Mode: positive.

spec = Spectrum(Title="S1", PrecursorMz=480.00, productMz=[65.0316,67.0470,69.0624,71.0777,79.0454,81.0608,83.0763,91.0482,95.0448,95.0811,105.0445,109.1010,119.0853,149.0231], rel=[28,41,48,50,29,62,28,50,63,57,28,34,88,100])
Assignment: Low-mass fragments fit 149.0231 C8H5O3+, 119.0853 C9H11+, 109.1010 C8H13+, 105.0445 C6H5N2+. Commonly read as 149.0231 (phthalate), though other structures fit. Observed at 1203 s.

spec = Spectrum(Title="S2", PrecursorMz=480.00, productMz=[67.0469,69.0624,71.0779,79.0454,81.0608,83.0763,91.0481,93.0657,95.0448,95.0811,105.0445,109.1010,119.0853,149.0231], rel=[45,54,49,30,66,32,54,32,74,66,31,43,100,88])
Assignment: Low-mass fragments fit 149.0231 C8H5O3+, 119.0853 C9H11+, 109.1010 C8H13+, 105.0445 C6H5N2+. Commonly read as 149.0231 (phthalate), though other structures fit. Observed at 1203 s.

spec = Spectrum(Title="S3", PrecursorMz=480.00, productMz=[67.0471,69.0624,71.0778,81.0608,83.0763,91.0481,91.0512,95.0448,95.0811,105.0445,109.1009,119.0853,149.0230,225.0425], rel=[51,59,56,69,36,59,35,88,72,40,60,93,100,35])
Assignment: Low-mass fragments fit 149.0230 C8H5O3+, 119.0853 C9H11+, 109.1009 C8H13+, 105.0445 C6H5N2+. Commonly read as 149.0230 (phthalate), though other structures fit. Observed at 1204 s.

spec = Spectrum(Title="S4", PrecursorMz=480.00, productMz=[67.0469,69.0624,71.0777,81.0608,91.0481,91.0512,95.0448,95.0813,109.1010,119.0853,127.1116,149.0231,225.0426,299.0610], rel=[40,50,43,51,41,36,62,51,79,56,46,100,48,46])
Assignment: Low-mass fragments fit 149.0231 C8H5O3+, 127.1116 C8H15O+, 119.0853 C9H11+, 109.1010 C8H13+. Commonly read as 149.0231 (phthalate), though other structures fit. Observed at 1204 s.

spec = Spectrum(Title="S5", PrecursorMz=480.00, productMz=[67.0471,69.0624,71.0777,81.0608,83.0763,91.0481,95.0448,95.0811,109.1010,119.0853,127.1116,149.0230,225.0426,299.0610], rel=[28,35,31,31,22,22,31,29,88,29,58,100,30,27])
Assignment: Low-mass fragments fit 149.0230 C8H5O3+, 127.1116 C8H15O+, 119.0853 C9H11+, 109.1010 C8H13+. Commonly read as 149.0230 (phthalate), though other structures fit. Observed at 1205 s.

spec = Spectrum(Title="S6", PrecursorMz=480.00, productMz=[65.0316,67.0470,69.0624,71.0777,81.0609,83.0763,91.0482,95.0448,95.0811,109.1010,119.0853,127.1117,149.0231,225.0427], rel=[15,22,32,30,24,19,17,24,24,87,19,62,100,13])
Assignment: Low-mass fragments fit 149.0231 C8H5O3+, 127.1117 C8H15O+, 119.0853 C9H11+, 109.1010 C8H13+. Commonly read as 149.0231 (phthalate), though other structures fit. Observed at 1205 s.

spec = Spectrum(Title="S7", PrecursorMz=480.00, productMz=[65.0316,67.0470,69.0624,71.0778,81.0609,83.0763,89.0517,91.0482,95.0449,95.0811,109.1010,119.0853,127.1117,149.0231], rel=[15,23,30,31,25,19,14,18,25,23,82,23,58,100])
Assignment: Low-mass fragments fit 149.0231 C8H5O3+, 127.1117 C8H15O+, 119.0853 C9H11+, 109.1010 C8H13+. Commonly read as 149.0231 (phthalate), though other structures fit. Observed at 1206 s.

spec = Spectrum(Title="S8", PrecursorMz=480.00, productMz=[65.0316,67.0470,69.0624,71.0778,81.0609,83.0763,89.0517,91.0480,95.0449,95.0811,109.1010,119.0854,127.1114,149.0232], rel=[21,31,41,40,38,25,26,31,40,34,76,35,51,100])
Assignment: Low-mass fragments fit 149.0232 C8H5O3+, 127.1114 C8H15O+, 119.0854 C9H11+, 109.1010 C8H13+. Commonly read as 149.0232 (phthalate), though other structures fit. Observed at 1207 s.

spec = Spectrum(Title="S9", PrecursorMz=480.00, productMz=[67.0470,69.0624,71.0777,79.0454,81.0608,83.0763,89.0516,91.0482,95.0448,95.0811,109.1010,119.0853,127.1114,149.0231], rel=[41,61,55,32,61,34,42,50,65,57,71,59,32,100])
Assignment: Low-mass fragments fit 149.0231 C8H5O3+, 127.1114 C8H15O+, 119.0853 C9H11+, 109.1010 C8H13+. Commonly read as 149.0231 (phthalate), though other structures fit. Observed at 1207 s.

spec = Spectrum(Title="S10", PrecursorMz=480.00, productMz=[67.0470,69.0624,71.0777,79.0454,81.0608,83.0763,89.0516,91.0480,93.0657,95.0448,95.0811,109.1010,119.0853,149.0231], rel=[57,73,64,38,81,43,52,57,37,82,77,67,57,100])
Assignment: Low-mass fragments fit 149.0231 C8H5O3+, 119.0853 C9H11+, 109.1010 C8H13+. Commonly read as 149.0231 (phthalate), though other structures fit. Observed at 1208 s.

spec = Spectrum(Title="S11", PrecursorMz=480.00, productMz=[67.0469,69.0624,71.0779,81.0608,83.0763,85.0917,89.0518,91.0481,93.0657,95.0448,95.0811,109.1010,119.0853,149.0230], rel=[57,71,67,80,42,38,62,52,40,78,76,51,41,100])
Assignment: Low-mass fragments fit 149.0230 C8H5O3+, 119.0853 C9H11+, 109.1010 C8H13+. Commonly read as 149.0230 (phthalate), though other structures fit. Observed at 1208 s.

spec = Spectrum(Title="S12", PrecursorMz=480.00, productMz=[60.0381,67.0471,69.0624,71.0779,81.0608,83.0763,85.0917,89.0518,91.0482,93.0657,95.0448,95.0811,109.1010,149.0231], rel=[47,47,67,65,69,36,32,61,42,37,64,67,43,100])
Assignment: Low-mass fragments fit 149.0231 C8H5O3+, 109.1010 C8H13+. Commonly read as 149.0231 (phthalate), though other structures fit. Observed at 1209 s.

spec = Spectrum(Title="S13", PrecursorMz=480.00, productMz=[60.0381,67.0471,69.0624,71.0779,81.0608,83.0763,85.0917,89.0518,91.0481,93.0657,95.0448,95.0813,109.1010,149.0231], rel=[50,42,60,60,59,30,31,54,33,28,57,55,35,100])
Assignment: Low-mass fragments fit 149.0231 C8H5O3+, 109.1010 C8H13+. Commonly read as 149.0231 (phthalate), though other structures fit. Observed at 1209 s.

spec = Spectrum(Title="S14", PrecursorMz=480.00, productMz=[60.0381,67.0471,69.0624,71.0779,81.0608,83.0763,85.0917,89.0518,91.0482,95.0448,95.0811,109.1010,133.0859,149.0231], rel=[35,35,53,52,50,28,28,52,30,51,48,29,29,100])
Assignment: Low-mass fragments fit 149.0231 C8H5O3+, 133.0859 C6H13O3+, 109.1010 C8H13+. Commonly read as 149.0231 (phthalate), 133.0859 (polyethylene glycol unit), though other structures fit. Observed at 1210 s.

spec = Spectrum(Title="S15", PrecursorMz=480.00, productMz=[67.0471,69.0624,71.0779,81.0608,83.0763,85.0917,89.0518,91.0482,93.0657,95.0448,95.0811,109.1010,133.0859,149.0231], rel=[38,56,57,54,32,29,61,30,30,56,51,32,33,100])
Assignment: Low-mass fragments fit 149.0231 C8H5O3+, 133.0859 C6H13O3+, 109.1010 C8H13+. Commonly read as 149.0231 (phthalate), 133.0859 (polyethylene glycol unit), though other structures fit. Observed at 1210 s.

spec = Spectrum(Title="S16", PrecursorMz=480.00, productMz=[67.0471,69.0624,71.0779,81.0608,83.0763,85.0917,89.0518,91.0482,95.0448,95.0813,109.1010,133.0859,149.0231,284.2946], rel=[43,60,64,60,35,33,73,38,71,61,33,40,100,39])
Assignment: Low-mass fragments fit 149.0231 C8H5O3+, 133.0859 C6H13O3+, 109.1010 C8H13+. Commonly read as 149.0231 (phthalate), 133.0859 (polyethylene glycol unit), though other structures fit. Observed at 1211 s.

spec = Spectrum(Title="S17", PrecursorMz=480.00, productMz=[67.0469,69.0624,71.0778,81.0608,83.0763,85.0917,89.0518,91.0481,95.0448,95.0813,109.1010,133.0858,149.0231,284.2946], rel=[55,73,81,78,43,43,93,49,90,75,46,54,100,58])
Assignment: Low-mass fragments fit 149.0231 C8H5O3+, 133.0858 C6H13O3+, 109.1010 C8H13+. Commonly read as 149.0231 (phthalate), 133.0858 (polyethylene glycol unit), though other structures fit. Observed at 1211 s.

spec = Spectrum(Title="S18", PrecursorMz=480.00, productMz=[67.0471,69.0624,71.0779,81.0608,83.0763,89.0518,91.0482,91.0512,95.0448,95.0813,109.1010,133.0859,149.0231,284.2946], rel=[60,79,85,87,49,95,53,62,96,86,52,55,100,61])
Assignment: Low-mass fragments fit 149.0231 C8H5O3+, 133.0859 C6H13O3+, 109.1010 C8H13+. Commonly read as 149.0231 (phthalate), 133.0859 (polyethylene glycol unit), though other structures fit. Observed at 1212 s.

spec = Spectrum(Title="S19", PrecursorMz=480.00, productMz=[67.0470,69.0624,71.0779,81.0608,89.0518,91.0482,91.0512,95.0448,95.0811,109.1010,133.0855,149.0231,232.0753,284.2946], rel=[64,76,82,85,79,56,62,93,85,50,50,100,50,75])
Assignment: Low-mass fragments fit 149.0231 C8H5O3+, 109.1010 C8H13+. Commonly read as 149.0231 (phthalate), though other structures fit. Observed at 1212 s.

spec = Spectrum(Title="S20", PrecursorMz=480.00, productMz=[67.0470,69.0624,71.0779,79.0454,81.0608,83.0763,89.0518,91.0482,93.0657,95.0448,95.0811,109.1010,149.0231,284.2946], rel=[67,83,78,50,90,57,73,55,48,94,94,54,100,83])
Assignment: Low-mass fragments fit 149.0231 C8H5O3+, 109.1010 C8H13+. Commonly read as 149.0231 (phthalate), though other structures fit. Observed at 1213 s.

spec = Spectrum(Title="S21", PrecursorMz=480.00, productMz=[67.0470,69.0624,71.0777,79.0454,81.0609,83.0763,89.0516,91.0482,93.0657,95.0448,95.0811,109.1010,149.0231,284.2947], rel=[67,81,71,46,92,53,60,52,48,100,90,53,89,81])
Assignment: Low-mass fragments fit 149.0231 C8H5O3+, 109.1010 C8H13+. Commonly read as 149.0231 (phthalate), though other structures fit. Observed at 1213 s.

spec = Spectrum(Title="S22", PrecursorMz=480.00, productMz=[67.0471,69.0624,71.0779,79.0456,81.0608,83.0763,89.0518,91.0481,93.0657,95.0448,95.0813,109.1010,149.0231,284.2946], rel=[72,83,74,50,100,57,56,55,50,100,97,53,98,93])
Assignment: Low-mass fragments fit 149.0231 C8H5O3+, 109.1010 C8H13+. Commonly read as 149.0231 (phthalate), though other structures fit. Observed at 1214 s.

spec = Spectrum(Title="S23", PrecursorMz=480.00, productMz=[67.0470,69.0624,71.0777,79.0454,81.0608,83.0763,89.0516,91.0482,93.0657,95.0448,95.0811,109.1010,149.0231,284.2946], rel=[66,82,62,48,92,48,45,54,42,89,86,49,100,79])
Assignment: Low-mass fragments fit 149.0231 C8H5O3+, 109.1010 C8H13+. Commonly read as 149.0231 (phthalate), though other structures fit. Observed at 1215 s.

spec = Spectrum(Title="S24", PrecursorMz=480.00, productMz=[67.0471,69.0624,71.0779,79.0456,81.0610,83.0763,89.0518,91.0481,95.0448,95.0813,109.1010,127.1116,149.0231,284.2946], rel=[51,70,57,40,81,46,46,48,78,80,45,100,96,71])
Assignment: Low-mass fragments fit 149.0231 C8H5O3+, 127.1116 C8H15O+, 109.1010 C8H13+. Commonly read as 149.0231 (phthalate), though other structures fit. Observed at 1215 s.

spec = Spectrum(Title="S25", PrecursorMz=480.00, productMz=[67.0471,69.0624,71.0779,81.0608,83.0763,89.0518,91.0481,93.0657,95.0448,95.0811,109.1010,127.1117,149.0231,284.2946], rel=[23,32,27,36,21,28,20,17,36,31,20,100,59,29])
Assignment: Low-mass fragments fit 149.0231 C8H5O3+, 127.1117 C8H15O+, 109.1010 C8H13+. Commonly read as 149.0231 (phthalate), though other structures fit. Observed at 1216 s.

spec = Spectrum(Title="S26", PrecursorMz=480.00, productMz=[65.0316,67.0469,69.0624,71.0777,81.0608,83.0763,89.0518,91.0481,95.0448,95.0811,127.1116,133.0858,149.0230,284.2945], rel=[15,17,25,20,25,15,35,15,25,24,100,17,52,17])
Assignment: Low-mass fragments fit 149.0230 C8H5O3+, 133.0858 C6H13O3+, 127.1116 C8H15O+. Commonly read as 149.0230 (phthalate), 133.0858 (polyethylene glycol unit), though other structures fit. Observed at 1216 s.

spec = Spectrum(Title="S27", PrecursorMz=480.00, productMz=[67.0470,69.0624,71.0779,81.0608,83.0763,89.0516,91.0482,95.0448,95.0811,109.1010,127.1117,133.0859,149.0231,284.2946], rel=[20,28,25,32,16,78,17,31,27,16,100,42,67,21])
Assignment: Low-mass fragments fit 149.0231 C8H5O3+, 133.0859 C6H13O3+, 127.1117 C8H15O+, 109.1010 C8H13+. Commonly read as 149.0231 (phthalate), 133.0859 (polyethylene glycol unit), though other structures fit. Observed at 1217 s.

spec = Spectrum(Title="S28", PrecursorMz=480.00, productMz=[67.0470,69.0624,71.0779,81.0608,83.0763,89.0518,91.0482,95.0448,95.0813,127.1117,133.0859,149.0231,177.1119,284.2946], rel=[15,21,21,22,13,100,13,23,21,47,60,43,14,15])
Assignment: Low-mass fragments fit 149.0231 C8H5O3+, 133.0859 C6H13O3+, 127.1117 C8H15O+. Commonly read as 149.0231 (phthalate), 133.0859 (polyethylene glycol unit), though other structures fit. Observed at 1217 s.

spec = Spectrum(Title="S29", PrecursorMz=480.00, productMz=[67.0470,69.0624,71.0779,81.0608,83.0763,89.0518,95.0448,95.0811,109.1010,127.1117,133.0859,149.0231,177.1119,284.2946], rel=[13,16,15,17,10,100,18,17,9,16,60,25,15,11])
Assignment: Low-mass fragments fit 149.0231 C8H5O3+, 133.0859 C6H13O3+, 127.1117 C8H15O+, 109.1010 C8H13+. Commonly read as 149.0231 (phthalate), 133.0859 (polyethylene glycol unit), though other structures fit. Observed at 1218 s.

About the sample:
Species named by the depositors: Water
Material: drinking water passive sampler extract
Method: in-house method, reversed-phase LC-HRMS
Accession: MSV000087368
